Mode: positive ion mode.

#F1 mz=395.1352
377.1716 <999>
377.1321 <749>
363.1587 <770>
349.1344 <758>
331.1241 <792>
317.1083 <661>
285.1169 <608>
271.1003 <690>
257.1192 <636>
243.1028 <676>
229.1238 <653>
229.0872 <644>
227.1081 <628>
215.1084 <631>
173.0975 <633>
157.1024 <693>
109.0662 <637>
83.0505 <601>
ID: Tentative composition C19H23O9+. (p = 0.57). tR 5.0 min.
Fragment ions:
  83.0505 = C5H7O+
  109.0662 = C7H9O+
  157.1024 = C12H13+
  173.0975 = C12H13O+
  215.1084 = C14H15O2+
  227.1081 = C15H15O2+
  229.0872 = C14H13O3+
  229.1238 = C15H17O2+
  243.1028 = C15H15O3+
  257.1192 = C16H17O3+

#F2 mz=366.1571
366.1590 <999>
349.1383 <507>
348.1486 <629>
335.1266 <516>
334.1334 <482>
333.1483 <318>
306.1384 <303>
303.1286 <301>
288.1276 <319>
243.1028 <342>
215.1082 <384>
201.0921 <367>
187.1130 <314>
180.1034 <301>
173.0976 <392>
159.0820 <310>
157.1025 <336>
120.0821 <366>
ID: Tentative composition C18H24NO7+. (p = 0.84). tR 4.8 min.
Fragment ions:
  120.0821 = C8H10N+
  157.1025 = C12H13+
  159.0820 = C11H11O+
  173.0976 = C12H13O+
  180.1034 = C10H14NO2+
  187.1130 = C13H15O+
  201.0921 = C13H13O2+
  215.1082 = C14H15O2+
  348.1486 = C18H22NO6+
  366.1590 = precursor

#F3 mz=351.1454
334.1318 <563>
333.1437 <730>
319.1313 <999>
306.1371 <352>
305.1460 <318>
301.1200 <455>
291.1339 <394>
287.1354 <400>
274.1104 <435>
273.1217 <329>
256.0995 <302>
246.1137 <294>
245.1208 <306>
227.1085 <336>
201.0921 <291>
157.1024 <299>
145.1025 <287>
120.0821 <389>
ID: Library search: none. No formula scored well. Low-mass fragments fit 157.1024 C12H13+, 120.0821 C8H10N+. Commonly read as 120.0821 (phenylalanine immonium), though other structures fit. tR 4.8 min.

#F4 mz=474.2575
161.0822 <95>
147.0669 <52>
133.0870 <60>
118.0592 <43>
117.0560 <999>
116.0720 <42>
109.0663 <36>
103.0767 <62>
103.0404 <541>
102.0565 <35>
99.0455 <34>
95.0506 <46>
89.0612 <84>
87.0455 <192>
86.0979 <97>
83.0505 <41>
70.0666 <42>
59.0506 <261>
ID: Ion C19H40NO12+, likely [M+NH4]+ of C19H36O12; structure open. A better scan would help confirm this. (p = 0.71). tR 4.9 min.
Fragment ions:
  59.0506 = C3H7O+
  83.0505 = C5H7O+
  87.0455 = C4H7O2+
  89.0612 = C4H9O2+
  95.0506 = C6H7O+
  103.0404 = C4H7O3+
  103.0767 = C5H11O2+
  117.0560 = C5H9O3+
  147.0669 = C6H11O4+
  161.0822 = C7H13O4+
Possible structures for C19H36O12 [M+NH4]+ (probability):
  COC(=O)COCCOCCOCCOCCOCCOCCOCCOCC(=O)O: 51%
  none of these: 49%

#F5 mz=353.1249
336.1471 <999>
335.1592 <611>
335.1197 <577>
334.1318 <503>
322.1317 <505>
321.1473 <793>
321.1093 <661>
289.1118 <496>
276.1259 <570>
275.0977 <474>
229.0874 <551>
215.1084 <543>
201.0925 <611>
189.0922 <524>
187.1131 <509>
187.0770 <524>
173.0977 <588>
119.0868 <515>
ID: Ion C17H21O8+, likely [M+H]+ of C17H20O8; structure open. tR 4.8 min.

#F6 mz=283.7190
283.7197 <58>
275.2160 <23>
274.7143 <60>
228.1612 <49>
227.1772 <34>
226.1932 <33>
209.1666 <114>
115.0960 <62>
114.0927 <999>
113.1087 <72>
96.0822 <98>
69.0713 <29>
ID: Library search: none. No formula scored well. tR 4.8 min.

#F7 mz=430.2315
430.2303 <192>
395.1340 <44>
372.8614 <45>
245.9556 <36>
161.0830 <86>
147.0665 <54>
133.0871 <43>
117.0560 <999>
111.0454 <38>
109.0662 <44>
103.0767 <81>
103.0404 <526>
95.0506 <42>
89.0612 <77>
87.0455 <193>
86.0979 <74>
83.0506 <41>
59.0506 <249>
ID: Tentatively COC(=O)COCCOCCOCCOCCOCCOCCOCC(=O)O (C17H32O11, [M+NH4]+). (p = 0.52). tR 4.7 min.
Fragment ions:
  59.0506 = C3H7O+
  83.0506 = C5H7O+
  87.0455 = C4H7O2+
  89.0612 = C4H9O2+
  95.0506 = C6H7O+
  103.0404 = C4H7O3+
  103.0767 = C5H11O2+
  109.0662 = C7H9O+
  117.0560 = C5H9O3+
  147.0665 = C6H11O4+
  161.0830 = C7H13O4+
  430.2303 = precursor
Possible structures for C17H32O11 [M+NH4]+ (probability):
  COC(=O)COCCOCCOCCOCCOCCOCCOCC(=O)O: 52%
  none of these: 48%

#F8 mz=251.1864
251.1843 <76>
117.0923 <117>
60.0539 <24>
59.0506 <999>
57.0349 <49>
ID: Tentative composition C12H27O5+. This spectrum alone may not be enough to confirm it. (p = 0.76). tR 5.0 min.
Fragment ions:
  57.0349 = C3H5O+
  59.0506 = C3H7O+
  117.0923 = C6H13O2+
Possible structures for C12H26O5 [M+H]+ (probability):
  Tetrapropylene glycol, CC(O)COC(C)COC(C)COC(C)CO: 21%
  none of these: 79%

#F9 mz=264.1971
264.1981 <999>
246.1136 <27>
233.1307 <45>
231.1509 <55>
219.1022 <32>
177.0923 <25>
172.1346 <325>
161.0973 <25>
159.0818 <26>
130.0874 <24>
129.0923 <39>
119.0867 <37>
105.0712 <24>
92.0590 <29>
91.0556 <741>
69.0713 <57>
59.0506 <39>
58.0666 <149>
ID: Ion C16H26NO2+, likely [M]+ of C16H26NO2; structure open. (p = 0.87). tR 5.0 min.
Fragment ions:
  58.0666 = C3H8N+
  59.0506 = C3H7O+
  69.0713 = C5H9+
  91.0556 = C7H7+
  119.0867 = C9H11+
  129.0923 = C7H13O2+
  172.1346 = C9H18NO2+
  264.1981 = precursor

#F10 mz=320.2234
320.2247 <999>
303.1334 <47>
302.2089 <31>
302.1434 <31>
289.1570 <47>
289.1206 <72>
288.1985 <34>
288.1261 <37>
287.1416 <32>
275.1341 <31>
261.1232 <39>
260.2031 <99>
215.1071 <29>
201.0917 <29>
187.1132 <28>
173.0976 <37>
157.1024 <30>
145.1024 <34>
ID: Tentative composition C19H30NO3+. (p = 0.75). tR 4.8 min.
Fragment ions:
  157.1024 = C12H13+
  173.0976 = C12H13O+
  187.1132 = C13H15O+
  260.2031 = C17H26NO+
  288.1985 = C18H26NO2+
  320.2247 = precursor

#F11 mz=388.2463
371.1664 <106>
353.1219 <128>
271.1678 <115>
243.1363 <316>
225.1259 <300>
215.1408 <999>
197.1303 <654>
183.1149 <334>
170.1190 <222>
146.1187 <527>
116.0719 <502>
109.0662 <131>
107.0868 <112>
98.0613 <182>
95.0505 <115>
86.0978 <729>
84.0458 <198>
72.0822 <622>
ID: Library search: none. No formula scored well. Low-mass fragments fit 170.1190 C9H16NO2+, 146.1187 C7H16NO2+, 116.0719 C5H10NO2+, 109.0662 C7H9O+, 107.0868 C8H11+, 98.0613 C5H8NO+, 95.0505 C6H7O+. tR 5.0 min.

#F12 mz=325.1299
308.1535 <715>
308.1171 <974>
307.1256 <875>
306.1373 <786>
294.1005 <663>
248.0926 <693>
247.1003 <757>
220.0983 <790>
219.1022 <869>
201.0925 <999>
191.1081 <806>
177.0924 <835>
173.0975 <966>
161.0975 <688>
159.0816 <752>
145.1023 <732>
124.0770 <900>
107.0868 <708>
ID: Ion C16H21O7+, likely [M+H]+ of C16H20O7; structure open. (p = 0.86). tR 5.0 min.
Fragment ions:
  107.0868 = C8H11+
  159.0816 = C11H11O+
  161.0975 = C11H13O+
  173.0975 = C12H13O+
  177.0924 = C11H13O2+
  191.1081 = C12H15O2+
  201.0925 = C13H13O2+

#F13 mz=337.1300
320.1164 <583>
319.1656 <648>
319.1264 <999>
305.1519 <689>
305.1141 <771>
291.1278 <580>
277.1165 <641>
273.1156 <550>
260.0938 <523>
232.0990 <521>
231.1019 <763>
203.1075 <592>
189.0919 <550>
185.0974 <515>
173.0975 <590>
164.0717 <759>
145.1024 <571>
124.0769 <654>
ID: Tentative composition C17H21O7+. tR 5.0 min.

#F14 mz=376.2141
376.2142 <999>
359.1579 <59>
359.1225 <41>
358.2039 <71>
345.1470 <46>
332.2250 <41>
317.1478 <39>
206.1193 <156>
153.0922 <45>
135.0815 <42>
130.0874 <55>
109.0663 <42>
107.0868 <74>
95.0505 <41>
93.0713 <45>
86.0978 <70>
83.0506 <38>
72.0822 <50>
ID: Tentative composition C21H30NO5+. (p = 0.89). tR 5.0 min.
Fragment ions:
  72.0822 = C4H10N+
  83.0506 = C5H7O+
  86.0978 = C5H12N+
  93.0713 = C7H9+
  95.0505 = C6H7O+
  107.0868 = C8H11+
  109.0663 = C7H9O+
  130.0874 = C6H12NO2+
  153.0922 = C9H13O2+
  206.1193 = C12H16NO2+
  332.2250 = C20H30NO3+
  358.2039 = C21H28NO4+
  376.2142 = precursor

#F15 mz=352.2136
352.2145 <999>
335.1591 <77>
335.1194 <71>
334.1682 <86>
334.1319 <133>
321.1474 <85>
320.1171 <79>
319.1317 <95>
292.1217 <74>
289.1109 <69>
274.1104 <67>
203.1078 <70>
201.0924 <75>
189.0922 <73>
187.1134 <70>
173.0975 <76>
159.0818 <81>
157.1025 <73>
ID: Tentative composition C19H30NO5+. tR 4.8 min.

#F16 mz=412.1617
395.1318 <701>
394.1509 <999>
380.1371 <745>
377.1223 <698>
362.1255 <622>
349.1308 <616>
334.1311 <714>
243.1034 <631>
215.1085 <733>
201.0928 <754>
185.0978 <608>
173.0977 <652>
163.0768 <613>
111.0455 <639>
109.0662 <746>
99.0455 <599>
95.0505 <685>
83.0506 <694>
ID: Tentative composition C19H26NO9+. (p = 0.88). tR 4.8 min.
Fragment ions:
  83.0506 = C5H7O+
  95.0505 = C6H7O+
  99.0455 = C5H7O2+
  109.0662 = C7H9O+
  111.0455 = C6H7O2+
  163.0768 = C10H11O2+
  173.0977 = C12H13O+
  185.0978 = C13H13O+
  201.0928 = C13H13O2+
  215.1085 = C14H15O2+
  243.1034 = C15H15O3+
  334.1311 = C17H20NO6+
  349.1308 = C18H21O7+
  362.1255 = C18H20NO7+
  380.1371 = C18H22NO8+

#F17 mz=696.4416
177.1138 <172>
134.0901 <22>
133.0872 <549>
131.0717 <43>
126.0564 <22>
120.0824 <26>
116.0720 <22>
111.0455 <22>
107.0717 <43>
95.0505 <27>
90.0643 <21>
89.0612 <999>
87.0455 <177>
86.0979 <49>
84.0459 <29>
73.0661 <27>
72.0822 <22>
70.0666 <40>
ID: Likely HO-PEG15-OH, OCCOCCOCCOCCOCCOCCOCCOCCOCCOCCOCCOCCOCCOCCOCCO (C30H62O16, [M+NH4]+). (p = 0.87). tR 4.8 min.
Fragment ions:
  87.0455 = C4H7O2+
  89.0612 = C4H9O2+
  107.0717 = C4H11O3+
  131.0717 = C6H11O3+
  177.1138 = C8H17O4+
Possible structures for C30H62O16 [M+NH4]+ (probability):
  HO-PEG15-OH, OCCOCCOCCOCCOCCOCCOCCOCCOCCOCCOCCOCCOCCOCCOCCO: 87%
  none of these: 13%

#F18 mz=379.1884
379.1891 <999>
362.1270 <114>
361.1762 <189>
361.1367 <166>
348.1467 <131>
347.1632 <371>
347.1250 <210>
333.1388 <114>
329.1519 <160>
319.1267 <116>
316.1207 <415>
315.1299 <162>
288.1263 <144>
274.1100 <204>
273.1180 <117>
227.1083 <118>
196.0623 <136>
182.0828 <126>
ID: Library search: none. No formula scored well. Losses from the precursor: CH5N to 348.1467, CH4O to 347.1632, C3H9NO2 to 288.1263. tR 5.0 min.

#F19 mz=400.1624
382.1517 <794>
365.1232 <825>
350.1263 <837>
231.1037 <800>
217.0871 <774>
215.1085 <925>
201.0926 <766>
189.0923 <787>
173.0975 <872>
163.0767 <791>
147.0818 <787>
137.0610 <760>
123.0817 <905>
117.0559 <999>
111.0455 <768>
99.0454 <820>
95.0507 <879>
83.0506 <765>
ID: Tentative composition C18H26NO9+. (p = 0.70). tR 4.8 min.
Fragment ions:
  83.0506 = C5H7O+
  95.0507 = C6H7O+
  99.0454 = C5H7O2+
  111.0455 = C6H7O2+
  117.0559 = C5H9O3+
  137.0610 = C8H9O2+
  147.0818 = C10H11O+
  163.0767 = C10H11O2+
  173.0975 = C12H13O+
  189.0923 = C12H13O2+
  201.0926 = C13H13O2+
  215.1085 = C14H15O2+
  217.0871 = C13H13O3+
  231.1037 = C14H15O3+
  350.1263 = C17H20NO7+

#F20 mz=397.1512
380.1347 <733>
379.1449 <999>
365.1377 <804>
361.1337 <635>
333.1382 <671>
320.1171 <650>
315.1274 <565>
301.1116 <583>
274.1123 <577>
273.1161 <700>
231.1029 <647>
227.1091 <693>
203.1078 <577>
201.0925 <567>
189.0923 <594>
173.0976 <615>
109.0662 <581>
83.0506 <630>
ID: Ion C19H25O9+, likely [M+H]+ of C19H24O9; structure open. A better scan would help confirm this. (p = 0.86). tR 4.8 min.
Fragment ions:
  83.0506 = C5H7O+
  109.0662 = C7H9O+
  173.0976 = C12H13O+
  189.0923 = C12H13O2+
  201.0925 = C13H13O2+
  203.1078 = C13H15O2+
  227.1091 = C15H15O2+
  231.1029 = C14H15O3+

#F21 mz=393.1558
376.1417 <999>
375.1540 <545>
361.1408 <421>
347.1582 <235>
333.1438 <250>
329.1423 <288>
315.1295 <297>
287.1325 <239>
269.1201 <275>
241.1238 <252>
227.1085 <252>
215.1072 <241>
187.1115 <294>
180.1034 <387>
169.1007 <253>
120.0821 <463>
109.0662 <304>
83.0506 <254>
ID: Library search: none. No formula scored well. Low-mass fragments fit 120.0821 C8H10N+, 109.0662 C7H9O+. Commonly read as 120.0821 (phenylalanine immonium), though other structures fit. tR 4.9 min.

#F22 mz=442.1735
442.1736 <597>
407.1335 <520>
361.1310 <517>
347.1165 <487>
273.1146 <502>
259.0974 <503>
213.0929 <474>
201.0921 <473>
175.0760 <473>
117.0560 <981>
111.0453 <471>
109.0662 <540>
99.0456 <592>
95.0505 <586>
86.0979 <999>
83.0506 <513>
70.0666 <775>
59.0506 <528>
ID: Tentative composition C20H28NO10+. A better scan would help confirm this. (p = 0.78). tR 4.7 min.
Fragment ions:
  59.0506 = C3H7O+
  83.0506 = C5H7O+
  95.0505 = C6H7O+
  99.0456 = C5H7O2+
  109.0662 = C7H9O+
  111.0453 = C6H7O2+
  117.0560 = C5H9O3+
  175.0760 = C11H11O2+
  201.0921 = C13H13O2+
  213.0929 = C14H13O2+
  273.1146 = C16H17O4+
  347.1165 = C18H19O7+
  361.1310 = C19H21O7+
  442.1736 = precursor

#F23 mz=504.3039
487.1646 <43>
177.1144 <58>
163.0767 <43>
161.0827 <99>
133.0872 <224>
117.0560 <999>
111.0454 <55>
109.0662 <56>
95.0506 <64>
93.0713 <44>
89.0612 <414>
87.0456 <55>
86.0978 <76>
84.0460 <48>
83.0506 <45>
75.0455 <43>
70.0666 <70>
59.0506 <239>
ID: Likely COC(=O)COCCOCCOCCOCCOCCOCCOCCOCCOCCO (C21H42O12, [M+NH4]+). Likely class: Carboxylic acids and derivatives. (p = 0.74). tR 4.9 min.
Fragment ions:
  59.0506 = C3H7O+
  75.0455 = C3H7O2+
  83.0506 = C5H7O+
  87.0456 = C4H7O2+
  89.0612 = C4H9O2+
  93.0713 = C7H9+
  95.0506 = C6H7O+
  109.0662 = C7H9O+
  111.0454 = C6H7O2+
  117.0560 = C5H9O3+
  161.0827 = C7H13O4+
  163.0767 = C10H11O2+
  177.1144 = C8H17O4+
Possible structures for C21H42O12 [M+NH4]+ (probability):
  COC(=O)COCCOCCOCCOCCOCCOCCOCCOCCOCCO: 74%
  none of these: 26%

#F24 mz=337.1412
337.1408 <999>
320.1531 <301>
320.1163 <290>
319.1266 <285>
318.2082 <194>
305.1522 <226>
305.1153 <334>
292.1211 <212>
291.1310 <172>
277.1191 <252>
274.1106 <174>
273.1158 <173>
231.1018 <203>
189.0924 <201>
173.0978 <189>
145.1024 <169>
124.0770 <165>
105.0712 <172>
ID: Tentative composition C16H21N2O6+. This spectrum alone may not be enough to confirm it. (p = 0.64). tR 4.8 min.
Fragment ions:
  105.0712 = C8H9+
  124.0770 = C7H10NO+
  173.0978 = C12H13O+
  189.0924 = C12H13O2+
  274.1106 = C15H16NO4+
  292.1211 = C15H18NO5+
  305.1153 = C15H17N2O5+
  320.1163 = C16H18NO6+
  337.1408 = precursor

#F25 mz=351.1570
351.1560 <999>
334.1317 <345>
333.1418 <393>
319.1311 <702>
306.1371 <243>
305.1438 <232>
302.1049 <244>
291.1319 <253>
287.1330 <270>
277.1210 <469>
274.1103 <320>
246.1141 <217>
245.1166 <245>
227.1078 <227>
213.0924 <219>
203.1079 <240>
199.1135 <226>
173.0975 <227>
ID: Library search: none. No formula scored well. Losses from the precursor: NH3 to 334.1317, CH4O to 319.1311, CH3NO to 306.1371. tR 4.9 min.

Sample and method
Listed for the study as a whole: Synechococcus, environmental samples
MS platform: Q Exactive
Method: Pos mode, MS2
Project: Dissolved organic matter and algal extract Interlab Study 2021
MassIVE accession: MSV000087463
